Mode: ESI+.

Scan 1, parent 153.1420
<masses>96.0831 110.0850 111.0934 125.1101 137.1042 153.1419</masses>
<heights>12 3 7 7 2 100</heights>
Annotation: Neutral losses: C2H4 to 125.1101. Low-mass fragments fit 111.0934 C6H11N2+. RT = 647 s

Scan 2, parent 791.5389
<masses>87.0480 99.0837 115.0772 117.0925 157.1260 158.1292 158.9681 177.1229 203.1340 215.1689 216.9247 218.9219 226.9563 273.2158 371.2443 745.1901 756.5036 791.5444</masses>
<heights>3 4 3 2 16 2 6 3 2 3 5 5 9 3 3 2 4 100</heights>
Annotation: Neutral losses: H2O + NH3 to 756.5036. Low-mass fragments fit 115.0772 C6H11O2+. RT = 647 s

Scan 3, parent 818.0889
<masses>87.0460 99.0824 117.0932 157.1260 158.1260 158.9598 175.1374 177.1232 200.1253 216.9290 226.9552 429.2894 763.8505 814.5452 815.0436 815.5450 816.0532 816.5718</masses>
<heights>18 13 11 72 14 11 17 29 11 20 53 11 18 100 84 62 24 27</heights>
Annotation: Low-mass fragments fit 99.0824 C6H11O+, 87.0460 C4H7O2+. RT = 662 s

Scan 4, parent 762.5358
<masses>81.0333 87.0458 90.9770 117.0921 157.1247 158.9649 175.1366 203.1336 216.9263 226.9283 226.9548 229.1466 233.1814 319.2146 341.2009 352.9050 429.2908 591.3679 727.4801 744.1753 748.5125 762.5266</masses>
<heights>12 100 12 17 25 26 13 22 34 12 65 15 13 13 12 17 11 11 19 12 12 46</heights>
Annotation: Low-mass fragments fit 157.1247 C9H17O2+, 87.0458 C4H7O2+. RT = 668 s

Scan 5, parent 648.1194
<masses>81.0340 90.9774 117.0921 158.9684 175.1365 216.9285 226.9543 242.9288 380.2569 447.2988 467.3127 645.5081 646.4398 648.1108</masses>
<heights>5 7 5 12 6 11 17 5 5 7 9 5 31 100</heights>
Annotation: Reads as inorganic or metal-containing ion. Estimated probability 0.80. RT = 670 s

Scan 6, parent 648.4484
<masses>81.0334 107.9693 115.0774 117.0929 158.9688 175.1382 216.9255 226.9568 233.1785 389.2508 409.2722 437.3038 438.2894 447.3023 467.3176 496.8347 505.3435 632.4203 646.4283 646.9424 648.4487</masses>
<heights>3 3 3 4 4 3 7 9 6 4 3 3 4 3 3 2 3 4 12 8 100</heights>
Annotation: Low-mass fragments fit 117.0929 C6H13O2+, 115.0774 C6H11O2+. RT = 671 s

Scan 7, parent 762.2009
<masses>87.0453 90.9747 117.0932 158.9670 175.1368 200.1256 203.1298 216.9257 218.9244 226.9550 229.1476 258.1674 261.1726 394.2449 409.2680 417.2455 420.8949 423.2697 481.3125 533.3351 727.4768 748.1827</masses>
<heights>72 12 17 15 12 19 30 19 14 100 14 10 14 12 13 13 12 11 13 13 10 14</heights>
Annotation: Low-mass fragments fit 117.0932 C6H13O2+, 87.0453 C4H7O2+. RT = 672 s

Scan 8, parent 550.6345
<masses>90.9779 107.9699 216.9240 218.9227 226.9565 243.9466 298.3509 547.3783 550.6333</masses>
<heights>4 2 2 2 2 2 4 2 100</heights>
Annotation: Reads as inorganic or metal-containing ion. Estimated probability 0.80. RT = 679 s

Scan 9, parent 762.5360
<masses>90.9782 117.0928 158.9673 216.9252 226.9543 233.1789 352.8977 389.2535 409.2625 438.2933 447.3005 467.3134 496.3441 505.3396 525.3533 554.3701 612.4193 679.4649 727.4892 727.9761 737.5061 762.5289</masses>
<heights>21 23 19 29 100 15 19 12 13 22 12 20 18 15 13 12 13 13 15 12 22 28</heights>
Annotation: Low-mass fragments fit 117.0928 C6H13O2+. RT = 690 s

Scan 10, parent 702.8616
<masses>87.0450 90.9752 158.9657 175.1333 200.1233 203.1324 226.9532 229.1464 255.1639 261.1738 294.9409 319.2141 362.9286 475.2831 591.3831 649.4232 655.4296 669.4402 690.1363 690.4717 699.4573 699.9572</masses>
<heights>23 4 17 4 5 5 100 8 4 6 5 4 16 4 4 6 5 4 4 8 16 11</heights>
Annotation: Likely salt cluster ion: C7H14O21P2Na9+. A better scan would help confirm this. Estimated probability 0.80. RT = 719 s

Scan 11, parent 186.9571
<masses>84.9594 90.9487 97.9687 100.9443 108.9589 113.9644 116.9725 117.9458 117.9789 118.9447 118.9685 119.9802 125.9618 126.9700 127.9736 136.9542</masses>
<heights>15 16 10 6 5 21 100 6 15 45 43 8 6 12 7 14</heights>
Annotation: Reads as inorganic or metal-containing ion. Estimated probability 0.80. RT = 742 s

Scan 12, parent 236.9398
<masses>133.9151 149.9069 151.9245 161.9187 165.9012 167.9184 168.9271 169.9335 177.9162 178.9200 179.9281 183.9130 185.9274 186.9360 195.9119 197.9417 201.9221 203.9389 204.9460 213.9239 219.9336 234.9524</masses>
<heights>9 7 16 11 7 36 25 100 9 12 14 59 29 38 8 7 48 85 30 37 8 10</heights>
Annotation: Reads as inorganic or metal-containing ion. Estimated probability 0.80. RT = 751 s

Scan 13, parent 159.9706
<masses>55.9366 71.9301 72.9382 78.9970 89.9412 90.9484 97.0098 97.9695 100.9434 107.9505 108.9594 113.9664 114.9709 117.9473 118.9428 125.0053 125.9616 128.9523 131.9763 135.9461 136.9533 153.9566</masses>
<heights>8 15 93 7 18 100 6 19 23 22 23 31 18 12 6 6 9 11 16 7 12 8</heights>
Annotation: Reads as inorganic or metal-containing ion. Estimated probability 0.80. RT = 751 s

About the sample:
Organism: Mus musculus
Acquired on: maXis
Preparation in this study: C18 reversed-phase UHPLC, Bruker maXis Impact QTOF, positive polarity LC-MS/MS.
Study design: Untargeted LC-MS/MS metabolomics of mouse samples from a study of type I and type II natural killer T cells in non-alcoholic steatohepatitis.
Method: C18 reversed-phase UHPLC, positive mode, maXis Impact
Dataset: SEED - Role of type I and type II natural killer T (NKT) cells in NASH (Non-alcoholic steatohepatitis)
